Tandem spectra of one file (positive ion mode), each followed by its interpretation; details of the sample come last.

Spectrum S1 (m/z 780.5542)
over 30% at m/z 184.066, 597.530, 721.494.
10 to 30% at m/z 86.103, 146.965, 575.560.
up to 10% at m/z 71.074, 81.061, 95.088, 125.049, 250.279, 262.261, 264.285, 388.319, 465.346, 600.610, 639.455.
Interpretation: Best ion formula, uncertain: C44H79NO8P+. This scan alone may not settle the call. Observed at 28.9 min.

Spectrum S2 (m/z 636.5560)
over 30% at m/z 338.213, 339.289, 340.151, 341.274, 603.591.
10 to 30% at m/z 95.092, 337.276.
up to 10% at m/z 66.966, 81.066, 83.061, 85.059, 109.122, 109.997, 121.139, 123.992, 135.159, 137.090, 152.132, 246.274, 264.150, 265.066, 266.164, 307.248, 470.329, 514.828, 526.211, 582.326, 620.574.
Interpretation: Best ion formula, uncertain: C39H74NO5+. Observed at 28.9 min.

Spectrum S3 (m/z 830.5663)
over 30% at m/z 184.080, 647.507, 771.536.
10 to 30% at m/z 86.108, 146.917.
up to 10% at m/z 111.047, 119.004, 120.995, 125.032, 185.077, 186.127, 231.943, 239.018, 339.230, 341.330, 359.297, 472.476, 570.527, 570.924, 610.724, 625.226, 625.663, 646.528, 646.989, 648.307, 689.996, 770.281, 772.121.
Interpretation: Best ion formula, uncertain: C46H82NNaO8P+. Observed at 28.9 min.

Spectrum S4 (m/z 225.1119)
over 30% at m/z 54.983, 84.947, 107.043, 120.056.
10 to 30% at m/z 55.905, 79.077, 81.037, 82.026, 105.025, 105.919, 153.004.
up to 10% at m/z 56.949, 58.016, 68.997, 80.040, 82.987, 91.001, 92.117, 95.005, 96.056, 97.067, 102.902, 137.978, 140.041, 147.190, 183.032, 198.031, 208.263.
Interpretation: Best ion formula, uncertain: C12H17O4+. Some main peaks are unassigned, so the spectrum may be mixed. Observed at 28.9 min.

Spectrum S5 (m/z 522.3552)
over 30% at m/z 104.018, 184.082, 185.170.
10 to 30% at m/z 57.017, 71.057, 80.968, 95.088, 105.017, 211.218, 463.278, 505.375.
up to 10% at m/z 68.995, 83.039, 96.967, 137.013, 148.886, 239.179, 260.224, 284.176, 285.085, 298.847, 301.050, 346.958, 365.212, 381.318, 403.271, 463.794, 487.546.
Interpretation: Best ion formula, uncertain: C26H53NO7P+. Some main peaks are unassigned, so the spectrum may be mixed. Observed at 28.9 min.

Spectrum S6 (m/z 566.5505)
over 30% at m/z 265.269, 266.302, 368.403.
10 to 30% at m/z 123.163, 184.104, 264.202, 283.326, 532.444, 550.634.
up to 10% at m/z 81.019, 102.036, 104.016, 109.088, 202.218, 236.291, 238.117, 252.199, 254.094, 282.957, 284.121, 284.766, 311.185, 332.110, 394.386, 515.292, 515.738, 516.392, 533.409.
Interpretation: Ion formula C36H72NO3+; adduct and structure open. This scan alone may not settle the call. Some main peaks are unassigned, so the spectrum may be mixed. Observed at 28.9 min.

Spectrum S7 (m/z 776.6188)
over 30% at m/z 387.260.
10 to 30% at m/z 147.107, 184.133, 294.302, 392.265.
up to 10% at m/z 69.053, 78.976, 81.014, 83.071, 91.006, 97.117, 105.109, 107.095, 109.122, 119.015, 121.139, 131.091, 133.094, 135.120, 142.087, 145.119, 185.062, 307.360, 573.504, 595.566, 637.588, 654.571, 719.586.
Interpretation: Best ion formula, uncertain: C43H87NO8P+. This scan alone may not settle the call. Observed at 28.9 min.

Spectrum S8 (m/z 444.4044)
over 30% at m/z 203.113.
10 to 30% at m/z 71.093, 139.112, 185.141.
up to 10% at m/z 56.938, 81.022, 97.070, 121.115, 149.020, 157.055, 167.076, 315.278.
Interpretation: Best ion formula, uncertain: C26H54NO4+. This scan alone may not settle the call. Some main peaks are unassigned, so the spectrum may be mixed. Observed at 28.9 min.

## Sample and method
Species: Homo sapiens
Acquired on: Orbitrap Eclipse
Method: MS/MS in quadrupole linear ion trap
Material: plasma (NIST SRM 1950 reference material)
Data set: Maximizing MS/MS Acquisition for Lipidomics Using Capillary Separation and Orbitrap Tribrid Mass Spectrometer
Tags: lipidomics, nanoLC, tribrid instrument
